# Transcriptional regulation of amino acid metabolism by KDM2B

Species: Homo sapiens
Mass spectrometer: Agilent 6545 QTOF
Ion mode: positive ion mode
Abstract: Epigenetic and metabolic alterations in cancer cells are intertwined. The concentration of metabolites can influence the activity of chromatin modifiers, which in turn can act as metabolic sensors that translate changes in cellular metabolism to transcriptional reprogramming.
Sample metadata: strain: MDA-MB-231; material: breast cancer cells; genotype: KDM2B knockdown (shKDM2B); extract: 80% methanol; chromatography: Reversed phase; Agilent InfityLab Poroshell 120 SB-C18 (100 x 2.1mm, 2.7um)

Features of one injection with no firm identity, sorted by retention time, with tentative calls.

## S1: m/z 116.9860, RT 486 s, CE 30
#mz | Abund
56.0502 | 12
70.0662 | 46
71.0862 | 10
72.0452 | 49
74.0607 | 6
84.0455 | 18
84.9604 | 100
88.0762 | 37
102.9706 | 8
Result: Neutral losses: CH4O to 84.9604.

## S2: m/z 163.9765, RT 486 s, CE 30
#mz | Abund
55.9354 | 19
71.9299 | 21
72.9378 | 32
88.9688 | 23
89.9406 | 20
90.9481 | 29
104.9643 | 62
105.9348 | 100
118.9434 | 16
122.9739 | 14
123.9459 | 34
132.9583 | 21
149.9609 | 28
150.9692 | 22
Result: Reads as inorganic or metal-containing ion. Confidence 0.80.

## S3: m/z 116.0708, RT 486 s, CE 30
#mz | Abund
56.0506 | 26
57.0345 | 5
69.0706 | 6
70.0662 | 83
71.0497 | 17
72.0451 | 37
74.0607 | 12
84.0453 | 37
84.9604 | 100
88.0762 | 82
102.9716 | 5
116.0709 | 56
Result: Likely formula C5H9NO2 ([M+H]+, ion C5H10NO2+). Confidence 0.76.
Peak formulas, by exact mass: 56.0506 C3H6N+ loss of C2H4O2 | 57.0345 C3H5O+ loss of C2H5NO | 70.0662 C4H8N+ loss of CH2O2 | 71.0497 C4H7O+ loss of CH3NO | 72.0451 C3H6NO+ loss of C2H4O | 74.0607 C3H8NO+ loss of C2H2O | 84.0453 C4H6NO+ loss of CH4O | 88.0762 C4H10NO+ loss of CO | 116.0709 precursor

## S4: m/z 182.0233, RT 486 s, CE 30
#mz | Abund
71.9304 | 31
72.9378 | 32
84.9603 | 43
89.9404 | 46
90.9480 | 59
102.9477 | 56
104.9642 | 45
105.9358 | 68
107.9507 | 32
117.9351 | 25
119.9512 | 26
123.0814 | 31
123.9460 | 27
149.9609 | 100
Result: Reads as inorganic or metal-containing ion. Confidence 0.80.

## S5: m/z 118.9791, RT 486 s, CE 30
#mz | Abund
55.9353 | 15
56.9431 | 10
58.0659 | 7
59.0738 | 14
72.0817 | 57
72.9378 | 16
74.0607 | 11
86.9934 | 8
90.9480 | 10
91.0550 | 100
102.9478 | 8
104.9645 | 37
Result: Reads as inorganic or metal-containing ion. This scan alone may not settle the call. Confidence 0.78.

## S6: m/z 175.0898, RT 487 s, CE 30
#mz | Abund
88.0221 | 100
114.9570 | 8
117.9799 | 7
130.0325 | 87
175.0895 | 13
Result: Likely formula C7H14N2OS ([M+H]+, ion C7H15N2OS+). Confidence 0.89.
Peak formulas, by exact mass: 88.0221 C3H6NS+ loss of C4H9NO | 130.0325 C5H8NOS+ loss of C2H7N | 175.0895 precursor
Chance of each structure for C7H14N2OS [M+H]+: N,N-dimethylmorpholine-4-carbothioamide, CN(C)C(=S)N1CCOCC1: 0.37 | none of these: 0.63

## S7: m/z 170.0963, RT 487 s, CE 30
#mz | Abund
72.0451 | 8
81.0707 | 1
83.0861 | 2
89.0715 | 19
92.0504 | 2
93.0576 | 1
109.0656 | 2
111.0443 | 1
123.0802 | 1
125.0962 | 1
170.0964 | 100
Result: Ion formula C12H12N+; adduct and structure open.

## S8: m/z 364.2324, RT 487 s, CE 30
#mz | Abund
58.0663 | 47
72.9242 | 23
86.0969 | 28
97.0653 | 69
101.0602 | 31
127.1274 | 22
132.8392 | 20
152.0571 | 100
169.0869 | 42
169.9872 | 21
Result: Fragments with one fitting formula: 101.0602 C5H9O2+, 97.0653 C6H9O+, 86.0969 C5H12N+. Commonly read as 86.0969 (leucine or isoleucine immonium), though other structures fit.

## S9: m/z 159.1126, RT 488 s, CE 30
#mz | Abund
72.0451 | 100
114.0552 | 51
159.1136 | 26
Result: [M+H]+ of C7H14N2O2; best candidate, uncertain: N,N-dimethylmorpholine-4-carboxamide, CN(C)C(=O)N1CCOCC1. Confidence 0.54.
Peak formulas, by exact mass: 72.0451 C3H6NO+ loss of C4H9NO | 114.0552 C5H8NO2+ loss of C2H7N | 159.1136 precursor
Chance of each structure for C7H14N2O2 [M+H]+: N,N-dimethylmorpholine-4-carboxamide, CN(C)C(=O)N1CCOCC1: 0.54 | none of these: 0.46

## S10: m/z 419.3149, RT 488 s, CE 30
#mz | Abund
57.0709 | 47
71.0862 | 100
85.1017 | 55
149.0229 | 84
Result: Fragments with one fitting formula: 85.1017 C6H13+, 71.0862 C5H11+.

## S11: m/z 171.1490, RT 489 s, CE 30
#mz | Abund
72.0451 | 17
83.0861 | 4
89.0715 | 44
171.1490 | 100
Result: [M+H]+ of C9H18N2O; best candidate, uncertain: 3-Cyclohexyl-1,1-dimethylurea, CN(C)C(=O)NC1CCCCC1. Confidence 0.66.
Peak formulas, by exact mass: 72.0451 C3H6NO+ loss of C6H13N | 83.0861 C6H11+ loss of C3H8N2O | 89.0715 C3H9N2O+ loss of C6H10 | 171.1490 precursor
Chance of each structure for C9H18N2O [M+H]+: 3-Cyclohexyl-1,1-dimethylurea, CN(C)C(=O)NC1CCCCC1: 0.66 | none of these: 0.34

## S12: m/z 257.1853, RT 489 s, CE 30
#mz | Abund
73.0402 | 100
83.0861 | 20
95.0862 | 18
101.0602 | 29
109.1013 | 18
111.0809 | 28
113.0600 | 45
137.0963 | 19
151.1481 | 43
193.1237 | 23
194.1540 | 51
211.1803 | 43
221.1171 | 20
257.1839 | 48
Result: Likely formula C13H24N2O3 ([M+H]+, ion C13H25N2O3+). Confidence 0.81.
Peak formulas, by exact mass: 73.0402 C2H5N2O+ loss of C11H20O2 | 83.0861 C6H11+ loss of C7H14N2O3 | 95.0862 C7H11+ loss of C6H14N2O3 | 101.0602 C5H9O2+ loss of C8H16N2O | 109.1013 C8H13+ loss of C5H12N2O3 | 111.0809 C7H11O+ loss of C6H14N2O2 | 113.0600 C6H9O2+ loss of C7H16N2O | 137.0963 C9H13O+ loss of C4H12N2O2 | 151.1481 C11H19+ loss of C2H6N2O3 | 193.1237 C12H17O2+ loss of CH8N2O | 194.1540 C12H20NO+ loss of CH5NO2 | 211.1803 C12H23N2O+ loss of CH2O2 | 257.1839 precursor

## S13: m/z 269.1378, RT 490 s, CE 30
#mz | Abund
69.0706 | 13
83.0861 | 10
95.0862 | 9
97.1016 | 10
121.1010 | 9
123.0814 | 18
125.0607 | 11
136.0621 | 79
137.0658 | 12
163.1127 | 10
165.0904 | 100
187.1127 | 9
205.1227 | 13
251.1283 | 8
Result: Tentative composition C14H21O5+. This spectrum alone may not be enough to confirm it.

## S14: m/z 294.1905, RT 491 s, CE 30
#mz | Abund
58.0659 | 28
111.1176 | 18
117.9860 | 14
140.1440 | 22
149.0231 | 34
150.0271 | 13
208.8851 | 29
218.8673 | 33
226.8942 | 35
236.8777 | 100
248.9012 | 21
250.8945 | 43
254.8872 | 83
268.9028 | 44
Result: Reads as inorganic or metal-containing ion. Confidence 0.80.

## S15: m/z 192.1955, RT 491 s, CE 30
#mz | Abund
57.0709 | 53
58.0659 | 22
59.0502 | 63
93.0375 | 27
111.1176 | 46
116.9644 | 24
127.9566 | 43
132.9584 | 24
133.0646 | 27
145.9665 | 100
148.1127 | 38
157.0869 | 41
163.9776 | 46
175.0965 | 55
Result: Tentative composition C10H26NO2+. Much of the strong signal is not assigned to this ion.

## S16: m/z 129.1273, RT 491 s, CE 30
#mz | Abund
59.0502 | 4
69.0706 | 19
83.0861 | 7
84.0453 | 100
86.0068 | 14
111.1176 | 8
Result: Likely formula C8H16O ([M+H]+, ion C8H17O+). Much of the strong signal is not assigned to this ion.

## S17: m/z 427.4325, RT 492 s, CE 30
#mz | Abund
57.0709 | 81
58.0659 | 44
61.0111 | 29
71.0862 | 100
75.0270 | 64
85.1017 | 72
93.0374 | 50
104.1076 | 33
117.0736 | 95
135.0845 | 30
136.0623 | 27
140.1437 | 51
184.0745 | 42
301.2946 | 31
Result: Fragments with one fitting formula: 140.1437 C9H18N+, 136.0623 C5H6N5+, 104.1076 C5H14NO+, 85.1017 C6H13+, 71.0862 C5H11+. Commonly read as 136.0623 (protonated adenine), 104.1076 (choline), though other structures fit.

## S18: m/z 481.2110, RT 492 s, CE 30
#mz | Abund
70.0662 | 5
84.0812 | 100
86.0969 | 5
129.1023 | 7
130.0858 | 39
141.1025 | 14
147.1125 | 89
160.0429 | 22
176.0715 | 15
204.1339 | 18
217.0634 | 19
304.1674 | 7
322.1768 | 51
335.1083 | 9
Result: [M+H]+ of C22H32N4O6S; a weak lead is penicilloyl polylysine, CC1(C)SC(C(NC(=O)Cc2ccccc2)C(=O)NCCCCC(N)C(=O)O)NC1C(=O)O or something close to it. Class: Carboxylic acids and derivatives. Confidence 0.52.
Peak formulas, by exact mass: 70.0662 C4H8N+ | 84.0812 C5H10N+ | 86.0969 C5H12N+ | 129.1023 C6H13N2O+ | 141.1025 C7H13N2O+ | 147.1125 C6H15N2O2+ | 160.0429 C6H10NO2S+ | 176.0715 C10H10NO2+ | 304.1674 C16H22N3O3+ loss of C6H11NO3S | 322.1768 C16H24N3O4+ loss of C6H9NO2S | 335.1083 C16H19N2O4S+ loss of C6H14N2O2
Chance of each structure for C22H32N4O6S [M+H]+: penicilloyl polylysine, CC1(C)SC(C(NC(=O)Cc2ccccc2)C(=O)NCCCCC(N)C(=O)O)NC1C(=O)O: 0.33 | none of these: 0.67

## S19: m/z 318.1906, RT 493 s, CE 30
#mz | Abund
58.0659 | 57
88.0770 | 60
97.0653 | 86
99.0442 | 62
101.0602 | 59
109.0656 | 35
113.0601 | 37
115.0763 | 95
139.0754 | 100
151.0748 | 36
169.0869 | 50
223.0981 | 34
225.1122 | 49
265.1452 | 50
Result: Tentative composition C15H28NO6+. Confidence 0.86.
Peak formulas, by exact mass: 58.0659 C3H8N+ | 88.0770 C4H10NO+ | 97.0653 C6H9O+ | 99.0442 C5H7O2+ | 101.0602 C5H9O2+ | 109.0656 C7H9O+ | 113.0601 C6H9O2+ | 115.0763 C6H11O2+ | 139.0754 C8H11O2+ loss of C7H17NO4 | 169.0869 C9H13O3+ loss of C6H15NO3 | 223.0981 C12H15O4+ loss of C3H13NO2 | 225.1122 C12H17O4+ loss of C3H11NO2 | 265.1452 C15H21O4+ loss of 2 H2O + NH3

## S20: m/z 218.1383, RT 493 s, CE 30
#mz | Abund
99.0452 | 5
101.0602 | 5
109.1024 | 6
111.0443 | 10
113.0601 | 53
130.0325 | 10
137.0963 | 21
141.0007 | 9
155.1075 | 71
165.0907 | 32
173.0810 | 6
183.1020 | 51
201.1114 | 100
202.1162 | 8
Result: Likely formula C10H16O4 ([M+NH4]+, ion C10H20NO4+). Confidence 0.99.
Peak formulas, by exact mass: 99.0452 C5H7O2+ loss of C5H13NO2 | 101.0602 C5H9O2+ loss of C5H11NO2 | 109.1024 C8H13+ loss of C2H7NO4 | 111.0443 C6H7O2+ loss of C4H13NO2 | 113.0601 C6H9O2+ loss of C4H11NO2 | 137.0963 C9H13O+ loss of CH7NO3 | 155.1075 C9H15O2+ loss of CH5NO2 | 165.0907 C10H13O2+ loss of 2 H2O + NH3 | 173.0810 C8H13O4+ loss of C2H7N | 183.1020 C10H15O3+ loss of H2O + NH3
Chance of each structure for C10H16O4 [M+NH4]+: Camphoric acid, CC1(C(=O)O)CCC(C(=O)O)C1(C)C: 0.37 | 5,7-dioxodecanoic acid, CCCC(=O)CC(=O)CCCC(=O)O: 0.05 | 2-[1-(carboxymethyl)cyclohexyl]acetic acid, O=C(O)CC1(CC(=O)O)CCCCC1: 0.03 | none of these: 0.55

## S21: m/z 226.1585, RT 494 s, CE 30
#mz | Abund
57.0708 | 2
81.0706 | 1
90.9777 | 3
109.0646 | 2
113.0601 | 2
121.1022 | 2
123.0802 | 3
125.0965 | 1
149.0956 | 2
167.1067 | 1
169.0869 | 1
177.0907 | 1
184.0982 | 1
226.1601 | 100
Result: Tentative composition C16H20N+. This scan alone may not settle the call.

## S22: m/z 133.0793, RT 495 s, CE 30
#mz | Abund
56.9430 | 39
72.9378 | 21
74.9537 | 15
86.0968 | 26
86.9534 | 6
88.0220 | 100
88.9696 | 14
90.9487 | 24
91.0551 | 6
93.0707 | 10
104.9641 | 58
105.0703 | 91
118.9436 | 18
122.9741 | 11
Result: Tentative composition C5H13N2S+. Much of the strong signal is not assigned to this ion.

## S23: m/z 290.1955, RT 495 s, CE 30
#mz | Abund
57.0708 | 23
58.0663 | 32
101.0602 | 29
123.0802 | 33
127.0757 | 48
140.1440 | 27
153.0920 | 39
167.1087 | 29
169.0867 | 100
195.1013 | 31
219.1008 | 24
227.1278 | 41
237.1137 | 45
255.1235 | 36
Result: Tentative composition C14H28NO5+. Confidence 0.58.
Peak formulas, by exact mass: 57.0708 C4H9+ | 101.0602 C5H9O2+ loss of C9H19NO3 | 123.0802 C8H11O+ loss of C6H17NO4 | 127.0757 C7H11O2+ loss of C7H17NO3 | 153.0920 C9H13O2+ loss of C5H15NO3 | 227.1278 C12H19O4+ loss of C2H9NO

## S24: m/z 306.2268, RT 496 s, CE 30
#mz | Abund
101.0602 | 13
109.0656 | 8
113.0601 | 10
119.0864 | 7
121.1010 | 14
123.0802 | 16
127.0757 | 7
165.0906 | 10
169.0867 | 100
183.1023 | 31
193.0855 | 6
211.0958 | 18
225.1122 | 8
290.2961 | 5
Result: Fragments with one fitting formula: 119.0864 C9H11+, 101.0602 C5H9O2+. Tentative formulas, best first: C15H32NO5+ (score 0.22, explains 29%).

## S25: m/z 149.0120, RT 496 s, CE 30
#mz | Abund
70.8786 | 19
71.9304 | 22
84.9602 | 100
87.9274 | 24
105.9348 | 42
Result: Reads as inorganic or metal-containing ion. Confidence 0.65.

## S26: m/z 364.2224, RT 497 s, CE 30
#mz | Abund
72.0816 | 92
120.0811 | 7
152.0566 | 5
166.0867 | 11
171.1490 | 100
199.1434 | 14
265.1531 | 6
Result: Tentative composition C19H30N3O4+. This spectrum alone may not be enough to confirm it. Confidence 0.82.
Peak formulas, by exact mass: 72.0816 C4H10N+ | 120.0811 C8H10N+ | 166.0867 C9H12NO2+ loss of C10H18N2O2 | 171.1490 C9H19N2O+ loss of C10H11NO3

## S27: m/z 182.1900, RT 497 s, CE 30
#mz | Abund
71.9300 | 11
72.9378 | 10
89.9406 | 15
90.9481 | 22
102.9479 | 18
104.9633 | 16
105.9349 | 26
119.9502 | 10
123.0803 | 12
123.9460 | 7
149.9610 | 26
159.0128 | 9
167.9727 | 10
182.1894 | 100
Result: Unknown. The spectrum may be mixed.

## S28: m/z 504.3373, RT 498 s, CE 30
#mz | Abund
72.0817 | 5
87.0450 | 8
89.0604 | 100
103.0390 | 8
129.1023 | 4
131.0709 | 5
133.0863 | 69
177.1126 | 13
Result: [M+NH4]+ of C22H46O11; best candidate, uncertain: CCOCCOCCOCCOCCOCCOCCOCCOCCOCCOCCO. Class: Organooxygen compounds. Confidence 0.61.
Peak formulas, by exact mass: 87.0450 C4H7O2+ | 89.0604 C4H9O2+ | 103.0390 C4H7O3+ | 131.0709 C6H11O3+ | 133.0863 C6H13O3+ | 177.1126 C8H17O4+
Chance of each structure for C22H46O11 [M+NH4]+: CCOCCOCCOCCOCCOCCOCCOCCOCCOCCOCCO: 0.61 | OCCOCCOCCOCCOCCCCOCCOCCOCCOCCOCCO: 0.03 | none of these: 0.36

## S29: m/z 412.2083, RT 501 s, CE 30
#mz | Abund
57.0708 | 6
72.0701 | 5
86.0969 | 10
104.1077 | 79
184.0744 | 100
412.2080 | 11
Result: Tentatively the lipid LPC 9:1;O (C17H34NO8P, [M+H]+). Confidence 0.73.
Peak formulas, by exact mass: 57.0708 C4H9+ | 86.0969 C5H12N+ | 104.1077 C5H14NO+ | 184.0744 C5H15NO4P+ | 412.2080 precursor
